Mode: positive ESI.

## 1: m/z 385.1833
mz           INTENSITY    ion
80.0228      6.9
95.0473      7.5          C4H8NaO+
121.0625     19.9         C6H10NaO+
123.0419     38.1
123.0804     9.3
124.0837     6.1
125.0210     8.6          C4H6NaO3+
137.0574     10.8
138.0638     13.9
163.0739     7.7          C8H12NaO2+
179.0707     10.1
179.1057     12.9
181.0833     40.5
183.0625     51.2         C7H12NaO4+
193.0825     10.5
195.1002     12.5
197.0778     21.6
209.0795     10.6
223.0933     9.4          C10H16NaO4+
225.0756     9.1
237.1069     9.4
251.1232     6.8
253.1042     11.5         C11H18NaO5+
253.1434     6.7          C14H21O4+
255.1197     100.0
256.1236     10.2
309.1314     6.0          C14H22NaO6+ loss of C3H8O2
383.2779     8.1
-> Ion formula probably C17H30NaO8+. Observed at 740 s.

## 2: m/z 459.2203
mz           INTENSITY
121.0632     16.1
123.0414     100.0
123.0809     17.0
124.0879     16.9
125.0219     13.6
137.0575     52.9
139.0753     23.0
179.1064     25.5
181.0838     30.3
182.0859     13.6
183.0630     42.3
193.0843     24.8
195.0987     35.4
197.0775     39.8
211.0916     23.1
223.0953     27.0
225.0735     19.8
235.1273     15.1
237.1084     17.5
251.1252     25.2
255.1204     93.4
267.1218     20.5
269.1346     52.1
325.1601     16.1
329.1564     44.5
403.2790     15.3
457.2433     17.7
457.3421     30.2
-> No confident match or formula. Observed at 741 s.

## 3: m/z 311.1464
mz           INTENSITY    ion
95.0459      12.6         C4H8NaO+
95.0870      6.1
97.0648      13.2         C6H9O+
98.1041      6.7
123.0417     31.3
123.0796     25.0
125.0201     13.1         C4H6NaO3+
137.0584     13.3
138.0651     6.7
161.1316     9.8          C12H17+
163.0736     18.6         C8H12NaO2+
165.0858     6.9
177.0885     8.1          C9H14NaO2+
181.0832     100.0
183.0625     27.8         C7H12NaO4+
193.0836     7.3          C9H14NaO3+
205.1183     9.6
221.1158     7.8          C11H18NaO3+ loss of C3H6O3
223.0922     8.6
237.1083     15.2
251.0926     12.4
251.1320     12.9
253.1419     20.9         C12H22NaO4+ loss of C2H2O2
255.1161     9.7
283.1143     8.8
309.1309     30.2
309.1628     20.9
311.1490     21.8         precursor
-> Ion formula probably C14H24NaO6+. This spectrum alone may not be enough to confirm it. Observed at 742 s.

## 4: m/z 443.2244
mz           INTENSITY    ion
121.0630     25.0         C6H10NaO+
123.0416     92.6
123.0832     21.2
125.0207     17.3         C4H6NaO3+
137.0568     25.0
177.0863     19.1
179.0682     35.0
179.1034     26.7         C9H16NaO2+
181.0848     49.0
183.0640     48.8
193.0838     28.9         C9H14NaO3+
195.0988     42.7
197.0783     64.1
209.0799     42.0
211.0958     16.0         C11H15O4+
223.0938     26.6         C10H16NaO4+
235.1313     36.9         C12H20NaO3+
237.1096     47.4
237.1451     44.1
239.0885     17.0         C10H16NaO5+
251.1256     32.4         C12H20NaO4+
253.1052     18.8         C11H18NaO5+
255.1199     100.0
295.1524     19.4         C14H24NaO5+
309.1656     18.7
311.1466     17.6         C14H24NaO6+
313.1625     29.5         C14H26NaO6+
443.2279     45.3         precursor
-> Ion formula probably C20H36NaO9+. A better scan would help confirm this. Observed at 750 s.

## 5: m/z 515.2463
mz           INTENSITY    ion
121.0644     27.9         C8H9O+
123.0410     100.0
137.0572     40.9
164.0802     21.9
177.0880     22.0
181.0838     67.1
183.0634     45.9
193.0824     28.4
195.0986     49.6
197.0770     60.4
209.0785     55.5
211.0938     22.9         C7H11N6O2+
223.0947     32.9         C8H11N6O2+
235.1311     21.3         C10H15N6O+
237.1086     50.6
239.1203     27.2
251.0896     20.8         C9H11N6O3+
251.1223     28.8
255.1204     78.5
267.1184     50.9         C9H19N2O7+
269.1345     28.9         C9H21N2O7+
283.1143     22.2
295.1527     26.1         C14H21N3O4+•
309.1667     20.8
311.1439     22.7
313.1624     21.3         C12H21N6O4+
325.1650     23.5         C17H25O6+
513.2692     39.9
-> Ion formula probably C21H35N6O9+. This spectrum alone may not be enough to confirm it. Observed at 751 s.

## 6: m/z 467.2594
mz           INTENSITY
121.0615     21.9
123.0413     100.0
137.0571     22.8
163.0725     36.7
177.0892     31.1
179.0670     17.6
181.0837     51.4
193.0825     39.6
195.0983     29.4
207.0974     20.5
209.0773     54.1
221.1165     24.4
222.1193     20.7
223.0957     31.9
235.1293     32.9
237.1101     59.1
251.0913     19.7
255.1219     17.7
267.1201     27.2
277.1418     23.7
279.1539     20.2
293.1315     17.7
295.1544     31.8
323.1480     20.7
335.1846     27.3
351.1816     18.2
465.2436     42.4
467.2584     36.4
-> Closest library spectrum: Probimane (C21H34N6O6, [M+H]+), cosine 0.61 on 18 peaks; too weak to name it. Observed at 751 s.

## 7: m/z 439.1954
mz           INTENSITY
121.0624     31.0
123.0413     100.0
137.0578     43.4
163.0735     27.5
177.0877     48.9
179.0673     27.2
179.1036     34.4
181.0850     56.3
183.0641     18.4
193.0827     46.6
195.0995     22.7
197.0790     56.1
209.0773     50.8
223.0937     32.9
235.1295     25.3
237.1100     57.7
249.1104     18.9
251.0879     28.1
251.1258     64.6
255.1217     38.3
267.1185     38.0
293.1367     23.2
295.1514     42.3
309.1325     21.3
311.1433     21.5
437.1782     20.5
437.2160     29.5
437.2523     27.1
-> Neutral losses: C6H10O4 to 293.1367. Observed at 756 s.

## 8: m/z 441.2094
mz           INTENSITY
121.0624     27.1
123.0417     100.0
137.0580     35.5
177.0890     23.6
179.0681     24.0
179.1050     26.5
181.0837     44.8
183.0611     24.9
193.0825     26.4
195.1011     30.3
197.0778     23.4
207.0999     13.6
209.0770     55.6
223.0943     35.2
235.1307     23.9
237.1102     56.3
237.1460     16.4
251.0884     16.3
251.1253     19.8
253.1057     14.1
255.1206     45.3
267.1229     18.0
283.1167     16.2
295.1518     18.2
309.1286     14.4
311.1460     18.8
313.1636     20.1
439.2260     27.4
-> Neutral losses: C6H10O4 to 295.1518. Observed at 757 s.

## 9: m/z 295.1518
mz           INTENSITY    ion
107.0871     5.6
119.0850     4.8          C9H11+
123.0412     25.5
123.0797     11.3
125.0218     6.0          C4H6NaO3+
133.1020     4.6          C10H13+
137.0582     7.3
139.0737     6.2          C6H12NaO2+
165.0505     6.4
177.0874     9.0
179.0683     73.8
179.1040     9.0          C9H16NaO2+
180.0720     5.8
181.0857     12.6
183.0643     9.7
186.2274     5.2
195.0985     19.2
207.0984     11.8         C10H16NaO3+ loss of C4H8O2
221.1156     12.6         C11H18NaO3+ loss of C3H6O2
223.0914     11.1
235.0927     18.9
235.1283     11.8
236.1265     5.0
237.1102     100.0
238.1137     12.1
293.1334     19.9
293.1735     18.5
295.1500     34.8         precursor
-> Ion formula probably C14H24NaO5+. Observed at 759 s.
Possible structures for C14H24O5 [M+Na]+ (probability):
1,2-bis[(4S)-2,2-dimethyl-1,3-dioxolan-4-yl]but-3-en-2-ol, C=CC(O)(CC1COC(C)(C)O1)C1COC(C)(C)O1 (0.16)
something else (0.84)

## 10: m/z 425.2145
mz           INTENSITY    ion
121.0612     41.6
123.0414     100.0
125.0203     24.0         C4H6NaO3+
137.0567     31.5
163.0733     25.2         C8H12NaO2+
179.0674     48.1
179.1055     41.7
181.0835     87.3
183.0627     36.4         C7H12NaO4+
193.0829     42.0         C9H14NaO3+
195.0988     43.0
197.0789     27.0
209.0798     38.7
221.1133     27.4
223.0945     72.3         C10H16NaO4+
235.1324     48.0         C14H19O3+
237.1096     91.3
253.1043     23.8         C11H18NaO5+
255.1189     42.5
265.1034     29.2
277.1396     34.3
295.1503     78.4
307.1508     25.7         C15H24NaO5+
309.1318     24.2         C14H22NaO6+
365.1933     28.0         C18H30NaO6+ loss of C2H4O2
423.1956     31.1
423.2322     33.6
425.2153     59.5         precursor
-> C20H34NaO8+; most likely C20H34O8 as [M+Na]+. No structure assigned. Observed at 759 s.

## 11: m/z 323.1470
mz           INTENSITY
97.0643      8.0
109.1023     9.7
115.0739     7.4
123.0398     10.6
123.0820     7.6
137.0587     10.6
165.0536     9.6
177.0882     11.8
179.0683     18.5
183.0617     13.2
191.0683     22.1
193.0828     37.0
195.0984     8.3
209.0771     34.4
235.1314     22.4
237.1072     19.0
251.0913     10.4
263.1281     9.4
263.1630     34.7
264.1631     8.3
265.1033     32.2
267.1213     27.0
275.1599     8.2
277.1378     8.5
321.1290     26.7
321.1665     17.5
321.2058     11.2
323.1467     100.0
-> Ion formula C15H24NaO6+; adduct and structure open. A better scan would help confirm this. Observed at 762 s.

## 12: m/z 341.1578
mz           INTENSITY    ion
107.0869     6.9
123.0419     9.6
123.0805     6.4
125.0211     5.5          C4H6NaO3+
137.0596     7.1
165.0515     9.0          C7H10NaO3+
165.0916     4.9          C10H13O2+
181.0826     18.5
183.0625     48.4         C7H12NaO4+
184.0662     7.5
191.0691     7.2
193.0837     12.2         C9H14NaO3+
195.1001     6.4
197.0799     7.1
205.0825     5.6
209.0783     100.0
210.0823     9.1
211.0943     14.2         C9H16NaO4+
223.0963     10.9         C12H15O4+
225.0705     5.7
235.1292     6.2
237.1096     5.1
249.1111     4.9
251.1271     6.6          C14H19O4+ loss of CH7NaO3
255.1219     14.4
339.1415     7.6
339.1782     8.5
341.1579     17.6         precursor
-> Ion formula probably C15H26NaO7+. This ion alone may not settle the call. Observed at 765 s.

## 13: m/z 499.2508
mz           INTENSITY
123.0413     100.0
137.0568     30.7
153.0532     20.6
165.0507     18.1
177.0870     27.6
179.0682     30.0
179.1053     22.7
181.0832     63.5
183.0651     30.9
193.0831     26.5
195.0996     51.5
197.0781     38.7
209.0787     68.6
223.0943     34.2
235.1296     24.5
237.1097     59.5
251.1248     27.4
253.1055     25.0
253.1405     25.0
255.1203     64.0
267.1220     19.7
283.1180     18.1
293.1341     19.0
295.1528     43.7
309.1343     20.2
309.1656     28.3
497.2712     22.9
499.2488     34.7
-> No annotation. Observed at 766 s.

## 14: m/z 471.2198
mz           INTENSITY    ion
121.0619     14.8         C6H10NaO+
123.0412     58.1
137.0577     26.0
177.0896     12.5         C9H14NaO2+
179.0669     23.0
179.1040     14.2         C9H16NaO2+
181.0842     48.7
183.0630     30.4         C7H12NaO4+
193.0846     17.9         C9H14NaO3+
195.1013     17.8
197.0775     34.8
209.0780     100.0
210.0811     13.0
211.0941     14.0         C9H16NaO4+
221.0762     12.8
221.1154     21.9         C11H18NaO3+
223.0935     26.9         C10H16NaO4+
237.1093     33.3
237.1479     15.0         C14H21O3+
239.0910     19.2         C12H15O5+
251.1239     17.4
255.1198     43.4
265.1042     18.6         C12H18NaO5+
267.1194     34.9
269.1323     13.3
281.1372     28.9
283.1163     18.5         C12H20NaO6+
469.2317     21.3
-> Ion formula probably C21H36NaO10+. This ion alone may not settle the call. Observed at 766 s.

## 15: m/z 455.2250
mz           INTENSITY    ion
121.0610     22.8
123.0420     98.8
137.0566     46.4
164.0808     21.0
165.0522     28.4         C7H10NaO3+
165.0876     21.6
179.0677     30.2
181.0846     59.4
183.0625     33.0         C7H12NaO4+
193.0819     48.9
195.0993     53.2
197.0782     44.4
207.0999     36.1         C10H16NaO3+
209.0778     100.0
223.0944     48.5         C10H16NaO4+
235.1301     35.1         C12H20NaO3+
237.1082     34.6
249.1081     23.9
251.1262     29.8         C12H20NaO4+
253.1045     25.5         C11H18NaO5+
255.1185     59.9
265.1406     22.6         C13H22NaO4+
267.1188     61.3
295.1545     20.8         C16H23O5+
323.1453     20.8
325.1605     33.4
453.2053     20.8
455.2233     45.8         precursor
-> C21H36NaO9+; most likely C21H36O9 as [M+Na]+. No structure assigned. Observed at 769 s.

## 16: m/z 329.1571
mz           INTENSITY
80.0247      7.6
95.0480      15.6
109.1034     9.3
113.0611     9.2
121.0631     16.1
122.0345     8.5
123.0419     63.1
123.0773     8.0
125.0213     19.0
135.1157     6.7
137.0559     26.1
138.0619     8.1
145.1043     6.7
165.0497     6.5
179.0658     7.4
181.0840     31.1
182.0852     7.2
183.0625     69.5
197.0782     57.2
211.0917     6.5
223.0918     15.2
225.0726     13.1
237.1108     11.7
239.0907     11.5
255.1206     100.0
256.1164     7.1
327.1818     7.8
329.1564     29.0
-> Candidate ion formulas, none certain: C14H26NaO7+ (48% of fragment height). Fragments with one fitting formula: 122.0345 C5H4N3O+, 80.0247 C3H2N3+. Observed at 770 s.

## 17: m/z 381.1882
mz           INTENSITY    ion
121.0636     27.3
123.0409     95.6
125.0208     15.7         C4H6NaO3+
137.0582     17.0
163.0725     15.5         C8H12NaO2+
164.0822     17.7
177.0882     24.9         C9H14NaO2+
179.0675     23.5
179.1046     21.2         C9H16NaO2+
181.0840     20.2
183.0639     25.5         C7H12NaO4+
193.0836     38.6         C9H14NaO3+
195.0972     30.5
197.0786     20.8
209.0781     100.0
221.1138     18.4
223.0945     56.9         C10H16NaO4+
237.1093     40.2
251.1268     18.7
253.1041     18.7         C11H18NaO5+
255.1211     19.2
267.1222     22.3         C14H19O5+
293.1325     15.4
307.1483     15.5
323.1472     22.2         C15H24NaO6+ loss of C3H6O
379.1706     43.5
379.2102     19.8
381.1897     57.5         precursor
-> C18H30NaO7+; most likely C18H30O7 as [M+Na]+. No structure assigned. A better scan would help confirm this. Observed at 774 s.

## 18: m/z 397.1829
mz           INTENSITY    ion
121.0633     13.5         C6H10NaO+
123.0424     50.3
125.0213     11.7         C4H6NaO3+
137.0564     12.9
153.0535     12.2
163.0712     21.0
165.0516     21.4         C7H10NaO3+
165.0875     11.6
177.0904     19.7         C11H13O2+
179.0673     18.4
179.1035     19.2         C9H16NaO2+
181.0849     25.7
183.0622     13.5         C7H12NaO4+
193.0834     34.9         C9H14NaO3+
195.0993     19.8
197.0803     19.0
207.0981     29.6
209.0786     100.0
223.0941     33.7         C10H16NaO4+
237.1103     18.0
251.0927     15.2
251.1245     17.0
253.1052     12.2         C11H18NaO5+
255.1173     11.7
267.1209     49.6         C12H20NaO5+
337.1628     16.3         C16H26NaO6+ loss of C2H4O2
395.2014     21.3
397.1833     23.9         precursor
-> C18H30NaO8+; most likely C18H30O8 as [M+Na]+. No structure assigned. A better scan would help confirm this. Observed at 774 s.

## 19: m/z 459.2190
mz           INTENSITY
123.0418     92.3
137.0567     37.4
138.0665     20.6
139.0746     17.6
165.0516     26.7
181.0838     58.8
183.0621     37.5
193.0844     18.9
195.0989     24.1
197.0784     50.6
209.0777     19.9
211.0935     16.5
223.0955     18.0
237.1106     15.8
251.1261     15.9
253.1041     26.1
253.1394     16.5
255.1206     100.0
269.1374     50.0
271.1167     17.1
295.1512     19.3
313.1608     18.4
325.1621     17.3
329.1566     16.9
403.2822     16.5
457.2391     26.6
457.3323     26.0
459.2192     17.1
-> Neutral losses: C6H10O4 to 313.1608. Fragments with one fitting formula: 138.0665 C6H8N3O+. Observed at 775 s.

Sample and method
Organism listed for the study: Homo sapiens
MS platform: maXis
Study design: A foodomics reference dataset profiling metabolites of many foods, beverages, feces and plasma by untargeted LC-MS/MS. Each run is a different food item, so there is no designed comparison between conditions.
Extract: ethanol
Method: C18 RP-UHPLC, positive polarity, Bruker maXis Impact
Project: CIAO C18-LC-MS/MS Positive Polarity
